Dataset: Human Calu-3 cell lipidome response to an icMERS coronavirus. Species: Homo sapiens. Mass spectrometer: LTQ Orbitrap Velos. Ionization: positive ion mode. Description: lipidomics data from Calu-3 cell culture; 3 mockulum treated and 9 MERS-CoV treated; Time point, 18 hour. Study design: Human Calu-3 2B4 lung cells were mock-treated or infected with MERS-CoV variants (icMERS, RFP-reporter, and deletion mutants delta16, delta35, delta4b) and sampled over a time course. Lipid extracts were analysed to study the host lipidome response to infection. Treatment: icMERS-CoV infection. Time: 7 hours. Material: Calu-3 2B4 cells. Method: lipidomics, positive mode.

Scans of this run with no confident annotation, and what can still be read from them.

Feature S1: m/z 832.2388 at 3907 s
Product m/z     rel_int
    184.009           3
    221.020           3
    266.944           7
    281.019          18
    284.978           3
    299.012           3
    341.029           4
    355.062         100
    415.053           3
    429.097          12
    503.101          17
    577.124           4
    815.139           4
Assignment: Reads as siloxane background ion. This scan alone may not settle the call. Confidence 0.93.

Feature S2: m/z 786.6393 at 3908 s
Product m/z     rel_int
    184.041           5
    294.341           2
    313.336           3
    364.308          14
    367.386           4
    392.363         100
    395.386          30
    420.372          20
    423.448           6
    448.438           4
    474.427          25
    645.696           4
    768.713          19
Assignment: The ion is C45H89NO7P+. Class: Glycerophospholipids. This scan alone may not settle the call. Confidence 0.97.

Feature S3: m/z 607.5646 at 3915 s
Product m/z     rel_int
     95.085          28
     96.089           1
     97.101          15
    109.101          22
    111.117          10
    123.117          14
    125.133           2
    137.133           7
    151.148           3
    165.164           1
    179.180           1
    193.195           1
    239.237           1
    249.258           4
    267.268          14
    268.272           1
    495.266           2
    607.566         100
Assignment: The ion is C39H75O4+. Class: Glycerolipids. Confidence 1.00.

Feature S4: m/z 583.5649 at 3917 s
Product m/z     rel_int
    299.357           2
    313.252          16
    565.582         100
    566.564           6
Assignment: Ion formula probably C37H75O4+. This scan alone may not settle the call. Much of the strong signal is not assigned to this ion.

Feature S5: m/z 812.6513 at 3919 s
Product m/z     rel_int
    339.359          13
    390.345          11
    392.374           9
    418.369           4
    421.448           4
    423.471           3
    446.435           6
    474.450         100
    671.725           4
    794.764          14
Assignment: Likely formula C47H90NO7P ([M+H]+, ion C47H91NO7P+). Class: Glycerophospholipids. This scan alone may not settle the call. Confidence 0.92.

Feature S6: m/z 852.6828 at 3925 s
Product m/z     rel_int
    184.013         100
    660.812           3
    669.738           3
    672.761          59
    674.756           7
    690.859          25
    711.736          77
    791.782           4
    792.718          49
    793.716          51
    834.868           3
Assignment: Ion formula probably C50H95NO7P+. Much of the strong signal is not assigned to this ion.

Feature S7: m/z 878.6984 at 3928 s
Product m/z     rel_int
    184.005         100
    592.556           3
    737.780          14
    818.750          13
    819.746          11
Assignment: Ion formula probably C52H97NO7P+. This scan alone may not settle the call.

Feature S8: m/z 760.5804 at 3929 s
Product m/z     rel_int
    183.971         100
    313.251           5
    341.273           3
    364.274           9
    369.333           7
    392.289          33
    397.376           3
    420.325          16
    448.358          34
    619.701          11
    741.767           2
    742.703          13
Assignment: Ion formula probably C42H83NO8P+. This scan alone may not settle the call. Much of the strong signal is not assigned to this ion.

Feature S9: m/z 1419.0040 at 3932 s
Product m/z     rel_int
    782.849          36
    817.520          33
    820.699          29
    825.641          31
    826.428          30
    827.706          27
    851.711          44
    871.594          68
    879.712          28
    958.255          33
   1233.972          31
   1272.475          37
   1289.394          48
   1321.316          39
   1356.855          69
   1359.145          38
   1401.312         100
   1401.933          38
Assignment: Ion formula probably C77H146NO17P2+. Much of the strong signal is not assigned to this ion.

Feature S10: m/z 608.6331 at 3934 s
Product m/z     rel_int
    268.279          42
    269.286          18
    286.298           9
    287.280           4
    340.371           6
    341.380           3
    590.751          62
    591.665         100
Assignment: Reads as inorganic or metal-containing ion. Confidence 0.80.

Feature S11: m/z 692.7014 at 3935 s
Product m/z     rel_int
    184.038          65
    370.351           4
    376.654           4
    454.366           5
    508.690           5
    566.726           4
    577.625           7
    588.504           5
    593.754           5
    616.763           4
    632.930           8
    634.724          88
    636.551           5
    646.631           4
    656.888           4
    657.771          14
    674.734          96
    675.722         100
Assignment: Reads as inorganic or metal-containing ion. Confidence 0.65.

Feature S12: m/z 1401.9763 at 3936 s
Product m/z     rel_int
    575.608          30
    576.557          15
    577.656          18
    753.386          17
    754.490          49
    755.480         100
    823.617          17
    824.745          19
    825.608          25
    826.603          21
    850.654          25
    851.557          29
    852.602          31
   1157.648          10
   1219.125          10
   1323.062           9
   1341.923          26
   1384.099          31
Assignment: Ion formula probably C77H143O17P2+. This ion alone may not settle the call. Much of the strong signal is not assigned to this ion.

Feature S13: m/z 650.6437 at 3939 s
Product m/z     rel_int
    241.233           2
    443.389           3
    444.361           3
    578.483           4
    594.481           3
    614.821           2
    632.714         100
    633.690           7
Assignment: The ion is C42H84NO3+. This scan alone may not settle the call.

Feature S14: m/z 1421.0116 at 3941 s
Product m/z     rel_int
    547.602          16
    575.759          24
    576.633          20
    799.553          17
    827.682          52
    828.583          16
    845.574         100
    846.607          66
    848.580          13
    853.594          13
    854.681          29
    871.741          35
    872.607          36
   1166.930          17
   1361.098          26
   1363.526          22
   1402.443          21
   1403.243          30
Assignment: Ion formula probably C77H146NO17P2+. The selected precursor is its M+2 isotope peak.

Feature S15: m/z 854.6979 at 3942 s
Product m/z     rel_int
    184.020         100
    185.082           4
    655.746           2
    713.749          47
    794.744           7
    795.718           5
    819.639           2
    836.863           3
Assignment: Ion formula probably C50H97NO7P+. This scan alone may not settle the call. Much of the strong signal is not assigned to this ion.
